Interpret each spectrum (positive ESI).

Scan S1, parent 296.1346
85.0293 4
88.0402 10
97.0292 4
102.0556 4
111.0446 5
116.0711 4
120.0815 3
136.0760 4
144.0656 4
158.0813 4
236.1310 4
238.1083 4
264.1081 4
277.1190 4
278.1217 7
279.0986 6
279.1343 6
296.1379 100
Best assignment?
Losses from the precursor: CH4O to 264.1081, C6H12O6 to 116.0711. Fragments with one fitting formula: 116.0711 C5H10NO2+, 102.0556 C4H8NO2+, 88.0402 C3H6NO2+, 85.0293 C4H5O2+. Elutes at 1.2 min.

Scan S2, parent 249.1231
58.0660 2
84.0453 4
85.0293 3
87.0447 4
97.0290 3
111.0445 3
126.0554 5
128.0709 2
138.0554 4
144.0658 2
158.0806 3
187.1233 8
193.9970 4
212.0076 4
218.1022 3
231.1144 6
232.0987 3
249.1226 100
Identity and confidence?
Losses from the precursor: H2O to 231.1144. Fragments with one fitting formula: 87.0447 C4H7O2+, 85.0293 C4H5O2+, 84.0453 C4H6NO+, 58.0660 C3H8N+. Elutes at 1.2 min.

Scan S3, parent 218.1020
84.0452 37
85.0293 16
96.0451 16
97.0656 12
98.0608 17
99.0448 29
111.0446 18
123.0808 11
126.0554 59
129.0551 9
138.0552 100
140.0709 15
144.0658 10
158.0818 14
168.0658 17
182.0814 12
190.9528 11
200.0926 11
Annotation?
Losses from the precursor: H2O to 200.0926, 2 H2O to 182.0814, C2H4O2 to 158.0818. Fragments with one fitting formula: 85.0293 C4H5O2+, 84.0452 C4H6NO+. Elutes at 1.2 min.

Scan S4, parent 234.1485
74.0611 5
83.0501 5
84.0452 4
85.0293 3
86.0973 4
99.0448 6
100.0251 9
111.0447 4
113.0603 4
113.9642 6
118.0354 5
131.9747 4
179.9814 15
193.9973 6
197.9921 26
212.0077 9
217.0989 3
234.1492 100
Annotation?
Fragments with one fitting formula: 86.0973 C5H12N+, 85.0293 C4H5O2+, 84.0452 C4H6NO+, 83.0501 C5H7O+, 74.0611 C3H8NO+. Elutes at 1.2 min.

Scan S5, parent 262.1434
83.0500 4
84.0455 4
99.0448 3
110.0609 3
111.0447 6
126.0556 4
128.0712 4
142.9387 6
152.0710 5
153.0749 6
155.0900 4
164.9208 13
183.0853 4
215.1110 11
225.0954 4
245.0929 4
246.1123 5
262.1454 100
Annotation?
Fragments with one fitting formula: 84.0455 C4H6NO+, 83.0500 C5H7O+. Elutes at 1.3 min.

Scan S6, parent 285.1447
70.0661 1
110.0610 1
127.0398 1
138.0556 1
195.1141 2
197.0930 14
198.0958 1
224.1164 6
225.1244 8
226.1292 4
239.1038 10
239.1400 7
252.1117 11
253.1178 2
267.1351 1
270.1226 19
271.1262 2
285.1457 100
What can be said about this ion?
Losses from the precursor: CH2O2 to 239.1400, C2H6O to 239.1038, C2H4O2 to 225.1244. Fragments with one fitting formula: 70.0661 C4H8N+. Elutes at 1.8 min.

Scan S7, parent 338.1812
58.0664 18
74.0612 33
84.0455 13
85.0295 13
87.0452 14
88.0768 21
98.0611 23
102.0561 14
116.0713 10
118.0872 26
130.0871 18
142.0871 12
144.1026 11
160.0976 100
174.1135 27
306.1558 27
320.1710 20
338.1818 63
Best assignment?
Losses from the precursor: H2O to 320.1710, CH4O to 306.1558. Fragments with one fitting formula: 118.0872 C5H12NO2+, 116.0713 C5H10NO2+, 102.0561 C4H8NO2+, 98.0611 C5H8NO+, 88.0768 C4H10NO+, 87.0452 C4H7O2+, 85.0295 C4H5O2+, 84.0455 C4H6NO+, 74.0612 C3H8NO+, 58.0664 C3H8N+. Elutes at 1.8 min.

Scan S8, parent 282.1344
74.0249 8 C2H4NO2+
83.0505 8 C5H7O+
97.0295 13 C5H5O2+
111.0451 52 C6H7O2+
120.0818 7 C8H10N+
127.0400 14 C6H7O3+
149.0969 8 C10H13O+
151.0761 9 C9H11O2+
178.0868 10
187.0615 12 C8H11O5+ (C6H9N lost)
194.1179 9
224.0928 10
236.1289 21
263.1411 9
264.0843 6
264.1235 8
265.1202 9
282.1358 100 C14H20NO5+ (precursor)
Annotation?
Ion C14H20NO5+, likely [M+H]+ of C14H19NO5; structure open. Elutes at 2.0 min.

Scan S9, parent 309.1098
84.0460 6 C4H6NO+
84.0822 5 C5H10N+
85.0299 6 C4H5O2+
86.0979 5 C5H12N+
87.0455 6 C4H7O2+
99.0454 6 C5H7O2+
110.0613 5 C6H8NO+
111.0453 6 C6H7O2+
126.0563 6 C6H8NO2+
127.0403 5 C6H7O3+
255.0783 5 C14H11N2O3+ (3 H2O lost)
263.1056 7 C13H15N2O4+ (CH2O2 lost)
273.0893 28 C14H13N2O4+ (2 H2O lost)
273.1247 5
276.1467 6
291.1000 38 C14H15N2O5+ (H2O lost)
291.1361 20
309.1107 100 C14H17N2O6+ (precursor)
Identity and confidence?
Ion C14H17N2O6+, likely [M+H]+ of C14H16N2O6; structure open. Elutes at 2.3 min.

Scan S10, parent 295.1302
84.0457 6 C4H6NO+
84.0820 8 C5H10N+
88.0411 5 C3H6NO2+
102.0563 5 C4H8NO2+
111.0452 6 C6H7O2+
120.0821 22 C8H10N+
124.0769 5 C7H10NO+
126.0562 5 C6H8NO2+
232.0980 7
235.1093 5 C12H15N2O3+ (C2H4O2 lost)
249.1258 8 C13H17N2O3+ (CH2O2 lost)
251.1406 5 C13H19N2O3+ (CO2 lost)
277.0850 9
277.1207 24 C14H17N2O4+ (H2O lost)
277.1559 5
278.1063 8 C14H16NO5+ (NH3 lost)
278.1458 5
295.1322 100 C14H19N2O5+ (precursor)
Annotation?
Best ion formula, uncertain: C14H19N2O5+. Elutes at 2.3 min.

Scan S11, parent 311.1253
70.0665 11 C4H8N+
86.0978 21 C5H12N+
110.0614 10 C6H8NO+
124.0770 17 C7H10NO+
126.0562 12 C6H8NO2+
127.0404 10 C6H7O3+
136.0769 80 C8H10NO+
153.1035 48 C8H13N2O+
232.1349 11
245.0668 10
248.0930 10
264.1242 10
265.1212 16 C13H17N2O4+ (CH2O2 lost)
275.1044 11 C14H15N2O4+ (2 H2O lost)
293.1157 41 C14H17N2O5+ (H2O lost)
293.1528 17
294.1008 12 C14H16NO6+ (NH3 lost)
311.1267 100 C14H19N2O6+ (precursor)
Best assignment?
Ion C14H19N2O6+, likely [M+H]+ of C14H18N2O6; structure open. A better scan would help confirm this. Elutes at 2.5 min.

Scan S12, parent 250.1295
84.0458 40 C4H6NO+
98.0614 33 C5H8NO+
123.0816 30
124.0769 100 C7H10NO+
126.0561 93 C6H8NO2+
140.0717 49 C7H10NO2+
141.0558 30 C7H9O3+
146.0610 45 C9H8NO+
158.0826 50 C7H12NO3+ (C3H8O3 lost)
182.0828 58 C9H12NO3+ (CH8O3 lost)
189.1038 25
200.0930 66 C9H14NO4+ (CH6O2 lost)
218.1035 37
231.1145 45
232.0981 40
232.1360 42
233.0944 86
233.1303 36
What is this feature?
Best ion formula, uncertain: C10H20NO6+. Another ion of the same compound would help confirm this. Elutes at 2.5 min.

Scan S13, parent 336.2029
58.0665 11 C3H8N+
70.0666 7 C4H8N+
83.0506 8 C5H7O+
84.0458 7 C4H6NO+
85.0298 8 C4H5O2+
99.0455 10 C5H7O2+
110.0613 8 C6H8NO+
111.0453 8 C6H7O2+
138.0560 7 C7H8NO2+
144.1031 13 C7H14NO2+
162.1138 100 C7H16NO3+
180.1032 9 C10H14NO2+
291.1364 8
301.1210 7
304.1778 27 C14H26NO6+ (CH4O lost)
318.1450 7
319.0949 8
319.1317 19
Best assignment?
Ion C15H30NO7+, likely [M+H]+ of C15H29NO7; structure open. Elutes at 2.5 min.

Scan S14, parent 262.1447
72.0822 3 C4H10N+
83.0505 2 C5H7O+
84.0458 4 C4H6NO+
84.0822 2 C5H10N+
86.0979 3 C5H12N+
95.0868 2 C7H11+
102.0565 2 C4H8NO2+
110.0613 2 C6H8NO+
111.0453 3 C6H7O2+
120.0821 2 C8H10N+
126.0562 3 C6H8NO2+
152.0719 2 C8H10NO2+
203.0839 2
216.1041 2 C13H14NO2+ (C2H6O lost)
244.1371 3 C15H18NO2+ (H2O lost)
245.0947 5
245.1312 4
262.1470 100 C15H20NO3+ (precursor)
Which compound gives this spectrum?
Best ion formula, uncertain: C15H20NO3+. Elutes at 2.6 min.

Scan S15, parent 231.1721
55.0557 4 C4H7+
72.0824 69 C4H10N+
83.0508 4 C5H7O+
84.0460 14 C4H6NO+
85.0300 16 C4H5O2+
86.0980 100 C5H12N+
87.1013 5
99.0457 8 C5H7O2+
110.0617 5 C6H8NO+
111.0456 6 C6H7O2+
116.0722 4
126.0565 14 C6H8NO2+
128.0722 8 C6H10NO2+
132.1033 5 C6H14NO2+ (C5H9NO lost)
138.0564 12
154.0513 5
185.1669 3
231.1737 6 C11H23N2O3+ (precursor)
Which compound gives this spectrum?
Tentatively ValylIsoleucine, CCC(C)C(NC(=O)C(N)C(C)C)C(=O)O or a related isomer (C11H22N2O3, [M+H]+). Elutes at 2.7 min.

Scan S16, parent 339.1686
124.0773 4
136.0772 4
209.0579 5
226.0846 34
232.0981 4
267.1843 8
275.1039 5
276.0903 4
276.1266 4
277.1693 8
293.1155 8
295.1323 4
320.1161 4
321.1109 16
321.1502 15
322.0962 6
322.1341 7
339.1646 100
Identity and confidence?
Fragments with one fitting formula: 136.0772 C8H10NO+, 124.0773 C7H10NO+. Elutes at 3.0 min.

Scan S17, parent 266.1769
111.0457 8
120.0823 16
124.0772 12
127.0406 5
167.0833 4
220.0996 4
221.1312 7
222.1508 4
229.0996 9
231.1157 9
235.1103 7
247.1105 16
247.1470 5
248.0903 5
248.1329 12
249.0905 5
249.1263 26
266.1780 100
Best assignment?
Ion C15H24NO3+, likely [M+H]+ of C15H23NO3; structure open. Elutes at 3.2 min.

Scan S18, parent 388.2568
87.0457 4
89.0613 100 C4H9O2+
133.0874 57
177.1140 17 C8H17O4+
371.2313 14 C16H35O9+ (NH3 lost)
Which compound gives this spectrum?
Likely Octaethylene glycol, OCCOCCOCCOCCOCCOCCOCCOCCO (C16H34O9, [M+NH4]+). Class: Organooxygen compounds. Elutes at 3.7 min.
Chance of each structure for C16H34O9 [M+NH4]+: 0.90 Octaethylene glycol, OCCOCCOCCOCCOCCOCCOCCOCCO | 0.10 other

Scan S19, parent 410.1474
83.0508 65 C5H7O+
86.0981 57
95.0507 57 C6H7O+
99.0457 57 C5H7O2+
109.0664 73 C7H9O+
137.0614 63 C8H9O2+
215.1085 60 C14H15O2+
241.1248 57 C16H17O2+
257.1186 57
301.1118 62 C17H17O5+
347.1165 69 C18H19O7+ (CH5NO2 lost)
364.1446 59 C18H22NO7+ (CH2O2 lost)
379.1566 59
391.1485 59
392.1312 100
392.1823 74
393.1266 84
393.1651 82
Identity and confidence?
Best ion formula, uncertain: C19H24NO9+. Elutes at 4.4 min.

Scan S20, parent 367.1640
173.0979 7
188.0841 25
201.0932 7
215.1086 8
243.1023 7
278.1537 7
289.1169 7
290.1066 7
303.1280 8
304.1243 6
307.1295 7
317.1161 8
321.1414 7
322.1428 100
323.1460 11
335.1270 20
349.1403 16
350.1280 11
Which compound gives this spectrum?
Candidate ion formulas, none certain: C16H23N4O6+, score 0.11. Losses from the precursor: CH3NO to 322.1428. Elutes at 4.5 min.

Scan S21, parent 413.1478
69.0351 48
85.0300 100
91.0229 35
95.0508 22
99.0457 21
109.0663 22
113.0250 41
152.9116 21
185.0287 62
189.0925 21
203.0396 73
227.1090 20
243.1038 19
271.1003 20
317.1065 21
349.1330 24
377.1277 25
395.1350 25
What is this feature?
Candidate ion formulas, none certain: C20H21N4O6+, score 0.28. Losses from the precursor: 2 H2O to 377.1277, CH2O2 + H2O to 349.1330. Fragments with one fitting formula: 113.0250 C5H5O3+, 109.0663 C7H9O+, 99.0457 C5H7O2+, 95.0508 C6H7O+, 85.0300 C4H5O2+. Elutes at 4.6 min.

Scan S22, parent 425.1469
83.0507 37 C5H7O+
84.0461 33
109.0665 38 C7H9O+
135.0821 33
144.0671 100
159.0821 34 C11H11O+
173.0978 34 C12H13O+
201.0934 33 C13H13O2+
213.0938 33 C14H13O2+
301.1107 36 C17H17O5+
347.1193 42
361.1333 57 C19H21O7+ (CH2O2 + H2O lost)
379.1453 33
389.1236 33
393.1242 37 C19H21O9+ (CH4O lost)
393.1772 36
407.1343 49
407.1831 39
Identity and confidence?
Ion C20H25O10+, likely [M+H]+ of C20H24O10; structure open. Elutes at 4.6 min.

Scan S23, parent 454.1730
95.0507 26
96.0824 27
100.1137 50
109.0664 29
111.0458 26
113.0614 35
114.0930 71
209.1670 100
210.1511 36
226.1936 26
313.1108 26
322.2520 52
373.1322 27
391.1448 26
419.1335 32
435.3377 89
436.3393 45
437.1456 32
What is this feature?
Fragments with one fitting formula: 114.0930 C6H12NO+, 113.0614 C6H9O2+, 111.0458 C6H7O2+, 109.0664 C7H9O+, 100.1137 C6H14N+, 96.0824 C6H10N+, 95.0507 C6H7O+. Elutes at 4.8 min.

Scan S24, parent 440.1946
69.0351 63 C4H5O+
83.0507 68 C5H7O+
95.0508 71 C6H7O+
109.0664 74 C7H9O+
111.0456 74 C6H7O2+
175.0771 63 C11H11O2+
201.0929 70 C13H13O2+
213.0936 66 C14H13O2+
215.1084 62 C14H15O2+
227.1092 62 C15H15O2+
231.1034 62 C14H15O3+
243.1044 61 C15H15O3+
255.1045 64
377.1234 70
405.1641 87
422.1490 61
423.1826 70
440.1944 100 C21H30NO9+ (precursor)
Best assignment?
Best ion formula, uncertain: C21H30NO9+. Elutes at 5.1 min.

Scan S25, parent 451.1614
83.0508 67 C5H7O+
93.0715 55 C7H9+
95.0508 76 C6H7O+
105.0715 58 C8H9+
109.0664 62 C7H9O+
111.0457 54 C6H7O2+
121.0663 53 C8H9O+
125.0613 55 C7H9O2+
135.0820 54
163.0769 52 C10H11O2+
173.0981 53 C12H13O+
327.1273 60 C19H19O5+
373.1317 68 C20H21O7+ (C2H6O3 lost)
387.1473 66 C21H23O7+ (CH2O2 + H2O lost)
419.1405 66
433.1526 91 C22H25O9+ (H2O lost)
434.1998 100
451.1653 94 C22H27O10+ (precursor)
Annotation?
Ion C22H27O10+, likely [M+H]+ of C22H26O10; structure open. A better scan would help confirm this. Elutes at 5.1 min.
Chance of each structure for C22H26O10 [M+H]+: 0.06 CC(=O)OC1C2OC(=O)C(C)C2C23OC4OC(=O)C(O)C45C(C(C)(C)C)CC(OC2=O)C135 | 0.05 CC(=O)OC1C(=O)OC2OC34C(=O)OC5CC(C(C)(C)C)C21C53CC1OC(=O)C(C)C14O | 0.89 other

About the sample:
Listed for the study as a whole: Synechococcus, environmental samples
MS platform: Q Exactive
Sample: material: marine DOM; method: Pos mode, MS2
Study: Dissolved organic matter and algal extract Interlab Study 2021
